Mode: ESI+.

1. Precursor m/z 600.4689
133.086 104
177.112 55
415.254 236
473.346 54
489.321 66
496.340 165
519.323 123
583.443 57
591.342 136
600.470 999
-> [M+NH4]+ of C30H62O10; a weak lead is Polidocanol, CCCCCCCCCCCCOCCOCCOCCOCCOCCOCCOCCOCCOCCO or something close to it. Retention 99 s.

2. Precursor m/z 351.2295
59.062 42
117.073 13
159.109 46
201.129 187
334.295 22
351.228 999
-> Ion formula probably C22H32NaO2+. Another ion of the same compound would help confirm this. Retention 100 s.

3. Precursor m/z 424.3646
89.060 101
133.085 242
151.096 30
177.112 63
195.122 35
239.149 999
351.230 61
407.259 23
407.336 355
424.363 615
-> Likely Laureth-5, CCCCCCCCCCCCOCCOCCOCCOCCOCCO or a close isomer (C22H46O6, [M+NH4]+). Likely class: Organooxygen compounds. (p = 0.78). Retention 100 s.
Peaks:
- 239.149 = C10H23O6+
- 407.336 = C22H47O6+ (loss of NH3)
- 424.363 = precursor
Structure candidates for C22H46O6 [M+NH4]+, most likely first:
- 78% Laureth-5, CCCCCCCCCCCCOCCOCCOCCOCCOCCO
- 4% CCCCCCCCCCC(C)OCCOCCOCCOCCOCCO
- 18% something else

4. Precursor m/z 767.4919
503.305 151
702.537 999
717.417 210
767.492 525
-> Ion formula probably C37H76KO13+. Another ion of the same compound would help confirm this. Some main peaks are unassigned, so the spectrum may be mixed. Retention 102 s.

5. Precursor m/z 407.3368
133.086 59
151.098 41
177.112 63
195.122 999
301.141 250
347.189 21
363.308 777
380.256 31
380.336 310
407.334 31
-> Ion formula probably C22H47O6+. Possibly formed in the source. (p = 0.69). Retention 106 s.
Peaks:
- 195.122 = C8H19O5+
- 363.308 = C20H43O5+ (loss of C2H4O)
- 407.334 = precursor

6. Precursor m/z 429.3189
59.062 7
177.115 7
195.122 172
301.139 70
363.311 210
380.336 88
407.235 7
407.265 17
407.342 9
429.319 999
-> [M+Na]+ of C22H46O6; a weak lead is Laureth-5, CCCCCCCCCCCCOCCOCCOCCOCCOCCO or something close to it. Another ion of the same compound would help confirm this. (p = 0.59). Retention 106 s.
Peaks:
- 195.122 = C8H19O5+
- 363.311 = C20H43O5+ (loss of C2H3NaO)
- 429.319 = precursor

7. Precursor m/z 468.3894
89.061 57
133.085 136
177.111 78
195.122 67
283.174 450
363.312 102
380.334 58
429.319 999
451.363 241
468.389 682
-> Ion formula probably C24H54NO7+. Retention 106 s.

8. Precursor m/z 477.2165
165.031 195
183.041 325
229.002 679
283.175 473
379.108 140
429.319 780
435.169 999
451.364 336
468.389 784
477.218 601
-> Ion formula probably C22H39O7P2+. This scan alone may not settle the call. Retention 106 s.

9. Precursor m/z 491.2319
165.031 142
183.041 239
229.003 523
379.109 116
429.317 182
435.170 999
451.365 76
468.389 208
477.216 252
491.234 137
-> Ion formula probably C23H41O7P2+. (p = 0.59). Retention 107 s.
Peaks:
- 165.031 = C5H10O4P+
- 229.003 = C5H11O6P2+
- 379.109 = C15H25O7P2+
- 435.170 = C19H33O7P2+ (loss of C4H8)
- 477.216 = C22H39O7P2+ (loss of CH2)
- 491.234 = precursor

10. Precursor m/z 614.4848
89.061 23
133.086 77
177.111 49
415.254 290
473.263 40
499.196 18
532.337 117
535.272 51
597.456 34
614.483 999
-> Likely formula C31H64O10 ([M+NH4]+, ion C31H68NO10+). (p = 0.83). Retention 107 s.
Peaks:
- 89.061 = C4H9O2+
- 133.086 = C6H13O3+
- 177.111 = C8H17O4+
- 415.254 = C18H39O10+
- 597.456 = C31H65O10+ (loss of NH3)
- 614.483 = precursor
Structure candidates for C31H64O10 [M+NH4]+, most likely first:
- 17% CCCCCCCCCCCCCOCCOCCOCCOCCOCCOCCOCCOCCOCCO
- 7% CC(C)CCCCCCCCCCOCCOCCOCCOCCOCCOCCOCCOCCOCCO
- 6% CCCCCCCCCCCC(C)OCCOCCOCCOCCOCCOCCOCCOCCOCCO (in silico)
- 70% something else

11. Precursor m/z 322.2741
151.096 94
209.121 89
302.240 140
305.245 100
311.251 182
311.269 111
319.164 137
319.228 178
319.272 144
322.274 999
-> Composition C20H36NO2+; not identified further. Retention 108 s.

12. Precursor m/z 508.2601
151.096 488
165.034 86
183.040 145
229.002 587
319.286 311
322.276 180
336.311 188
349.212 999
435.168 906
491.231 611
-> Not annotated. Retention 109 s.

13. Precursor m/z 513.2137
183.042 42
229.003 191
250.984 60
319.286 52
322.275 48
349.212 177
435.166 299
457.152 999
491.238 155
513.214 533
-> Neutral losses: C4H8 to 457.152, C6H6 to 435.166. Retention 109 s.

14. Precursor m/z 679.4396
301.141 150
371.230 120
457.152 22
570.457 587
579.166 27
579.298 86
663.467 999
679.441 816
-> Ion formula probably C33H68KO11+. Another ion of the same compound would help confirm this. Retention 110 s.

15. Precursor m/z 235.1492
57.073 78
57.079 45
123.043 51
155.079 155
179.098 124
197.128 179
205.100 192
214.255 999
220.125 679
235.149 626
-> Ion formula probably C18H19+. This scan alone may not settle the call. Retention 110 s.

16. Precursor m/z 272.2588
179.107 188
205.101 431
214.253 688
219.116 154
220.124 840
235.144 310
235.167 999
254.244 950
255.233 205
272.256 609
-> Neutral losses: NH3 to 255.233. Retention 111 s.

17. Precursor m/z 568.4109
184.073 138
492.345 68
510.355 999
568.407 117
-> Candidate ion formulas, none certain: C34H54N3O4+ (83% of fragment height). Retention 112 s.

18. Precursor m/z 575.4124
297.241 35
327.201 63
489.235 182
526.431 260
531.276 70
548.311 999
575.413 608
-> Composition C29H60NaO9+; not identified further. Another ion of the same compound would help confirm this. Some main peaks are unassigned, so the spectrum may be mixed. Retention 114 s.

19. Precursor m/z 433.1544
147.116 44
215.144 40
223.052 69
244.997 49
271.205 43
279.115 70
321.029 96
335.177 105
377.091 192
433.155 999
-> Candidate ion formulas, none certain: C24H27NaO4P+ (77% of fragment height). Neutral losses: C4H8 to 377.091, H3PO4 to 335.177. Fragments with one fitting formula: 147.116 C11H15+. Retention 123 s.

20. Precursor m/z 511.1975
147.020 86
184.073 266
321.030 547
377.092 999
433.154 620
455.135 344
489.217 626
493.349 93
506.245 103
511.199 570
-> Likely formula C23H38O7P2 ([M+Na]+, ion C23H38NaO7P2+). Another ion of the same compound would help confirm this. (p = 0.75). Retention 124 s.
Peaks:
- 184.073 = C9H12O4+•
- 321.030 = C11H15O7P2+
- 377.092 = C15H23O7P2+
- 433.154 = C19H31O7P2+ (loss of C4H7Na)
- 455.135 = C19H30NaO7P2+ (loss of C4H8)
- 511.199 = precursor

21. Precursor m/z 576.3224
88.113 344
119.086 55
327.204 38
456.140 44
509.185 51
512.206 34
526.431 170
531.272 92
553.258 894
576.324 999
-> Fragments with one fitting formula: 119.086 C9H11+, 88.113 C5H14N+. Retention 125 s.

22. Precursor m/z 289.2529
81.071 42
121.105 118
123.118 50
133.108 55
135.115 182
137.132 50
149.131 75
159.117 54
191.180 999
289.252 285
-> Composition C20H33O+; not identified further. This scan alone may not settle the call. (p = 0.95). Retention 126 s.
Peaks:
- 81.071 = C6H9+
- 137.132 = C10H17+
- 159.117 = C12H15+
- 191.180 = C14H23+ (loss of C6H10O)
- 289.252 = precursor

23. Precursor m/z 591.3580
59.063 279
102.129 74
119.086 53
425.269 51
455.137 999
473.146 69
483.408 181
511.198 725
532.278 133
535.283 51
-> Fragments with one fitting formula: 119.086 C9H11+, 102.129 C6H16N+. Retention 126 s.

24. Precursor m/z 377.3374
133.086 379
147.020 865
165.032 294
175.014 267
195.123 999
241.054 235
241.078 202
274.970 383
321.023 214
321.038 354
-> Fragments with one fitting formula: 133.086 C6H13O3+. Retention 128 s.

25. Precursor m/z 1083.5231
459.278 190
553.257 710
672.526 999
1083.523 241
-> Likely formula C33H38O6 ([2M+Na]+, ion C66H76NaO12+). Another ion of the same compound would help confirm this. (p = 0.83). Retention 130 s.
Peaks:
- 459.278 = C20H43O11+
- 1083.523 = precursor

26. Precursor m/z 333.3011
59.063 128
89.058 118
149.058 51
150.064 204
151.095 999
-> Ion formula probably C19H41O4+. Another ion of the same compound would help confirm this. Retention 131 s.

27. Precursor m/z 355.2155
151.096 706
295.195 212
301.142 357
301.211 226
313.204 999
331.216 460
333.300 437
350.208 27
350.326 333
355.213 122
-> Neutral losses: C2H2O to 313.204, C2H4O2 to 295.195. Retention 134 s.

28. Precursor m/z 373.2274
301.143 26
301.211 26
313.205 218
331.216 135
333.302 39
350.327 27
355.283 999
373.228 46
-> Neutral losses: C2H2O to 331.216, C2H4O2 to 313.205. Retention 134 s.

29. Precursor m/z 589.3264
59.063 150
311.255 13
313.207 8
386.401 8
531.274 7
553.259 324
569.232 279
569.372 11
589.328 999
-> Ion formula probably C35H45N2O6+. Another ion of the same compound would help confirm this. Retention 135 s.

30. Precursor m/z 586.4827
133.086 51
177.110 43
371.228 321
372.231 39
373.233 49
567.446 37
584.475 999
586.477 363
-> Likely formula C30H62O9 ([M+NH4]+, ion C30H66NO9+). What was isolated is the M+2 isotope of that ion. (p = 0.79). Retention 137 s.

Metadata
Source: Mus musculus
Genotype: Abca1/Abcg1 double knockout, cone specific
Material: retinal tissue
Time: 1 year old
Project: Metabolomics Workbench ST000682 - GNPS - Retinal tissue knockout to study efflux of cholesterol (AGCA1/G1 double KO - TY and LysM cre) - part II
Tags: Metabolomics Workbench, ST000682, MS analysis
Accession: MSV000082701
